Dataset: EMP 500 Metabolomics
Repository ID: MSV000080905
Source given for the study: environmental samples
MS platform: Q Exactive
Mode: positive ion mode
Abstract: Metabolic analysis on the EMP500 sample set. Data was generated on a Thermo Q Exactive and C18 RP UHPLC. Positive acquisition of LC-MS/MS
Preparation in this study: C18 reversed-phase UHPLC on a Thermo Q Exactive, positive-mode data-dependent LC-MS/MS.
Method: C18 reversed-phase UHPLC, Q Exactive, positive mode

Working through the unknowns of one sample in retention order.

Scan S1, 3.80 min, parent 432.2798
416.259 16
415.254 119 C18H39O10+ (loss of NH3)
371.230 14
331.128 23
283.174 13
271.765 10
271.135 13
221.138 19
177.138 10
177.112 159 C8H17O4+ (piece *CCOCCOCCOCCO)
175.015 10
135.080 85 C9H11O+
134.068 40
133.086 591
133.065 233 C9H9O+
119.086 106 C9H11+
111.044 10
107.070 13
90.063 11
89.060 999 C4H9O2+ (piece *CCOCCO)
87.044 60 C4H7O2+
80.948 51
Result: Likely Nonaethylene glycol, OCCOCCOCCOCCOCCOCCOCCOCCOCCO (C18H38O10, [M+NH4]+).
Candidates for C18H38O10 [M+NH4]+, with the chance of each: 0.85 Nonaethylene glycol, OCCOCCOCCOCCOCCOCCOCCOCCOCCO; 0.15 not listed

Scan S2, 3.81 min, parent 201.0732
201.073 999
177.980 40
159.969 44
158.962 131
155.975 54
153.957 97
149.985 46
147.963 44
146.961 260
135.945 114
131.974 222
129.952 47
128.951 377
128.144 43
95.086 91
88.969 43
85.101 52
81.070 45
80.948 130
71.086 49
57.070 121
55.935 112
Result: Reads as inorganic or metal-containing ion.

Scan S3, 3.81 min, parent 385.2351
385.236 225 C22H34NaO4+ precursor
245.078 192 C12H14NaO4+ (loss of C10H20)
144.868 44
143.090 48
139.015 345
135.172 47
133.830 55
133.086 474
123.080 57 C8H11O+
113.060 73 C6H9O2+
113.000 226
103.039 61 C4H7O3+
99.044 78 C5H7O2+
97.101 73 C7H13+
89.060 999
87.044 606 C4H7O2+
85.101 570 C6H13+
83.086 73 C6H11+
80.948 324
73.065 54 C4H9O+
71.086 684 C5H11+
57.070 591 C4H9+
Result: Ion formula probably C22H34NaO4+. A better scan would help confirm this.

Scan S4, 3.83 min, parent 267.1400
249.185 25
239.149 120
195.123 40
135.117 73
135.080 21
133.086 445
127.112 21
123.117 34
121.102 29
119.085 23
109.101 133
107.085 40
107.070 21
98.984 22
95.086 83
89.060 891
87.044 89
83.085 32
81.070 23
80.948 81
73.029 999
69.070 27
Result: By mass alone: 135.117 C10H15+, 109.101 C8H13+, 95.086 C7H11+, 89.060 C4H9O2+, 87.044 C4H7O2+, 73.029 C3H5O2+. Often a marker: 89.060 (polyethylene glycol unit); isomers are possible.

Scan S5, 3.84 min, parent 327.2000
327.201 39 C14H31O8+ precursor
305.162 30
287.153 32
283.175 88 C12H27O7+ (loss of C2H4O)
251.164 10
239.149 27
213.117 11
195.138 38
195.123 11
177.112 119 C8H17O4+ (piece *CCOCCOCCOCCO)
133.086 571
107.070 27
98.984 24
89.060 999 C4H9O2+ (piece *CCOCCO)
87.044 68 C4H7O2+
84.960 20
82.945 11
80.948 39
73.029 137 C3H5O2+
Result: Likely heptaethylene glycol, OCCOCCOCCOCCOCCOCCOCCO (C14H30O8, [M+H]+). Likely class: Organooxygen compounds.
Candidates for C14H30O8 [M+H]+, with the chance of each: 0.74 heptaethylene glycol, OCCOCCOCCOCCOCCOCCOCCO; 0.26 not listed

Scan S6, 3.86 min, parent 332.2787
209.190 60
191.179 414
153.127 247 C10H17O+ (loss of C8H21NO3)
149.133 102 C11H17+ (loss of C7H21NO4)
136.120 52
135.117 999 C10H15+ (loss of C8H23NO4)
125.096 67 C8H13O+
121.101 223 C9H13+
119.085 38
111.080 48 C7H11O+
109.101 276 C8H13+
107.085 261 C8H11+
107.070 53 C4H11O3+
97.065 100 C6H9O+
95.085 440 C7H11+
93.070 123 C7H9+
83.086 175 C6H11+
81.070 44 C6H9+
69.070 100 C5H9+
59.050 65 C3H7O+
57.070 92 C4H9+
55.055 42 C4H7+
Result: Likely formula C18H34O4 ([M+NH4]+, ion C18H38NO4+).
Candidates for C18H34O4 [M+NH4]+, with the chance of each: 0.29 CC(C)CC(C)(C#CC(C)(CC(C)C)OCCO)OCCO; 0.71 not listed

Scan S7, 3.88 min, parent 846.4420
415.212 172 C24H31O6+
281.138 45 C15H21O5+
147.065 29
135.080 298 C9H11O+
133.065 21
129.055 28
120.089 37
119.086 999 C9H11+
111.044 17
107.086 36
69.034 39
Result: Ion formula probably C48H64NO12+. Another ion of the same compound would help confirm this.

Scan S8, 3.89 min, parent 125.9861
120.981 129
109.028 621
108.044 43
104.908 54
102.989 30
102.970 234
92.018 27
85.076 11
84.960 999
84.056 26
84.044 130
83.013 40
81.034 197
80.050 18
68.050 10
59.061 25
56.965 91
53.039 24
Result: Reads as inorganic or metal-containing ion.

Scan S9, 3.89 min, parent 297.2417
279.231 198 C18H31O2+ (loss of H2O)
250.938 96
232.928 147
175.097 181
170.987 804
152.977 77
135.116 158 C10H15+ (loss of C8H18O3)
131.070 93 C6H11O3+ (loss of C12H22)
123.117 83 C9H15+ (loss of C9H18O3)
121.101 125 C9H13+ (loss of C9H20O3)
109.101 188 C8H13+ (loss of C10H20O3)
107.086 102 C8H11+ (loss of C10H22O3)
95.086 156 C7H11+
93.070 61 C7H9+
91.021 215
89.060 110
87.044 999 C4H7O2+
83.086 73 C6H11+
81.070 118 C6H9+
69.070 77 C5H9+
67.055 92 C5H7+
57.070 93 C4H9+
Result: Ion formula probably C18H33O3+.

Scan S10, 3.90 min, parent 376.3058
209.190 79
191.179 343 C14H23+ (loss of C6H19NO5)
153.127 194 C10H17O+
151.097 470 C6H15O4+
149.133 120 C11H17+
136.120 46
135.117 999 C10H15+
133.086 126
125.096 51 C8H13O+
121.101 230 C9H13+
119.085 45 C9H11+
109.101 212 C8H13+
107.086 265 C8H11+
97.065 81 C6H9O+
95.086 322 C7H11+
93.070 132 C7H9+
89.060 302
83.086 169 C6H11+
69.070 83 C5H9+
59.050 59 C3H7O+
57.070 80 C4H9+
55.055 47 C4H7+
Result: Likely formula C20H38O5 ([M+NH4]+, ion C20H42NO5+).

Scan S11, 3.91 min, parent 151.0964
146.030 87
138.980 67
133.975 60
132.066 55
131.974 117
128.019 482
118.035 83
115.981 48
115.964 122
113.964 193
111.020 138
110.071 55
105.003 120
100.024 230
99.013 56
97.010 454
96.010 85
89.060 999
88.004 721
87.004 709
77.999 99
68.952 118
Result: Likely Triethylene glycol, OCCOCCOCCO (C6H14O4, [M+H]+). Much of the strong signal is not assigned to this ion.

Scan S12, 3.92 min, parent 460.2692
415.211 33
281.138 26
177.112 29
147.065 28
136.084 11
135.080 248 C9H11O+
133.086 149
133.065 22
129.055 24
120.088 38
119.086 999 C9H11+
111.044 13
107.086 55 C8H11+
89.060 259
87.044 29
80.948 21
73.029 101 C3H5O2+
69.034 28
Result: Likely formula C26H34O6 ([M+NH4]+, ion C26H38NO6+). A better scan would help confirm this.

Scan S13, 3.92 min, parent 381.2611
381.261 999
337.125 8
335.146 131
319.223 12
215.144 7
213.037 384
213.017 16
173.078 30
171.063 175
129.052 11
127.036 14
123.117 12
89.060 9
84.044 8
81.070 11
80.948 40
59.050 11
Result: Ion formula probably C22H37O5+. A better scan would help confirm this.

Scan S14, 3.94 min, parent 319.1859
270.278 321
263.048 251
192.008 81
191.044 112
170.118 281 C9H16NO2+ (loss of C5H11NO4)
140.119 101
125.096 522 C8H13O+ (loss of C6H14N2O5)
123.117 999 C9H15+ (loss of C5H12N2O6)
122.109 243
122.081 84 C4H12NO3+ (loss of C10H15NO3)
113.003 481
109.101 96 C8H13+
107.085 297 C8H11+
88.075 106 C4H10NO+
86.060 242 C4H8NO+
84.044 710 C4H6NO+
83.049 397 C5H7O+
82.945 92
80.948 255
56.063 105
56.050 293 C3H6N+
55.055 109 C4H7+
Result: Likely formula C14H23NO6 ([M+NH4]+, ion C14H27N2O6+). Another ion of the same compound would help confirm this.

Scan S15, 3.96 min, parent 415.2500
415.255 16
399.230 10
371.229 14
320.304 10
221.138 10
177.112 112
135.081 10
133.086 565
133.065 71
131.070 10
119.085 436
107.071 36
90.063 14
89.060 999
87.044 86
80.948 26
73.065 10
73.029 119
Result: Ranked ion formulas (unconfirmed): C25H35O5+ 0.26; C22H39O5S+ 0.10. By mass alone: 119.085 C9H11+, 89.060 C4H9O2+, 87.044 C4H7O2+, 73.029 C3H5O2+. Often a marker: 89.060 (polyethylene glycol unit); isomers are possible.

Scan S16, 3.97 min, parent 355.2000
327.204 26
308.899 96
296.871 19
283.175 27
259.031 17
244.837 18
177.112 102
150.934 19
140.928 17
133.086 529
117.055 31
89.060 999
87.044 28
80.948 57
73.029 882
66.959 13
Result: By mass alone: 89.060 C4H9O2+, 73.029 C3H5O2+. Often a marker: 89.060 (polyethylene glycol unit); isomers are possible.

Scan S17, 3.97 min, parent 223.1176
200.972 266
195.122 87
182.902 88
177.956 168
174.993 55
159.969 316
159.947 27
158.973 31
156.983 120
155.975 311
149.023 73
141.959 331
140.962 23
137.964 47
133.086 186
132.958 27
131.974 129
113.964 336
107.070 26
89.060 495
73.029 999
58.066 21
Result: Tentatively 2-[2-[2-(2-hydroxyethoxy)ethoxy]ethoxy]ethyl formate, O=COCCOCCOCCOCCO (C9H18O6, [M+H]+). Much of the strong signal is not assigned to this ion.

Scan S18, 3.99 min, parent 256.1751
239.149 641 C10H23O6+ (loss of NH3)
232.928 27
214.253 183
197.154 22
195.138 38
195.122 25
177.112 100 C8H17O4+ (piece *CCOCCOCCOCCO)
151.097 39
133.086 725
132.902 82
109.101 21
89.060 999 C4H9O2+ (piece *CCOCCO)
88.048 38
87.044 37
85.101 16
84.960 22
82.945 22
80.948 77
71.086 30
57.070 84 C4H9+ (loss of C6H17NO6)
Result: Likely pentaethylene glycol, OCCOCCOCCOCCOCCO (C10H22O6, [M+NH4]+). Likely class: Organooxygen compounds.
Candidates for C10H22O6 [M+NH4]+, with the chance of each: 0.89 pentaethylene glycol, OCCOCCOCCOCCOCCO; 0.11 not listed

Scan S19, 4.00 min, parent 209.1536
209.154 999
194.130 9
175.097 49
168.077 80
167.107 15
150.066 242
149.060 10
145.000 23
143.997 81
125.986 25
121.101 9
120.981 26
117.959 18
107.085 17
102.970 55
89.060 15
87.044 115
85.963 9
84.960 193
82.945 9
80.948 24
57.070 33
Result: The ion is C13H21O2+. A better scan would help confirm this.

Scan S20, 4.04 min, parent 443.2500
380.709 24
380.120 36
357.103 31
339.092 48
303.330 28
275.335 25
259.136 186
252.933 37
246.141 26
211.931 206
177.111 96 C8H17O4+
172.977 49
133.086 384
131.974 153
113.964 354
112.967 34
89.060 756 C4H9O2+
87.044 36
80.948 40
73.029 999 C3H5O2+
63.096 29
Result: Likely formula C19H38O11 ([M+H]+, ion C19H39O11+). A better scan would help confirm this.

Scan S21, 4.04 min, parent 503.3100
420.711 57
384.036 59
291.847 51
278.275 52
133.086 727
89.060 999
87.044 59 C4H7O2+
80.948 84
73.029 269 C3H5O2+
Result: Ion formula probably C28H43N2O6+. A better scan would help confirm this.

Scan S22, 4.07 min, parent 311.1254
311.126 355 C14H19N2O6+ precursor
293.210 37
283.175 87
239.149 23
221.990 20
177.112 82
156.011 20
142.938 311
137.033 21
133.086 500
117.054 20
109.101 26
107.086 25
103.075 208 C5H11O2+
95.086 23
89.060 999 C4H9O2+
87.044 65 C4H7O2+
82.945 86
80.948 78
73.029 848 C3H5O2+
69.070 24
59.050 73 C3H7O+
Result: Ion formula probably C14H19N2O6+. The call may need more than this one scan.
Candidates for C14H18N2O6 [M+H]+, with the chance of each: 0.50 alpha-Glutamyl-Tyrosine, NC(CCC(=O)O)C(=O)NC(Cc1ccc(O)cc1)C(=O)O; 0.50 not listed
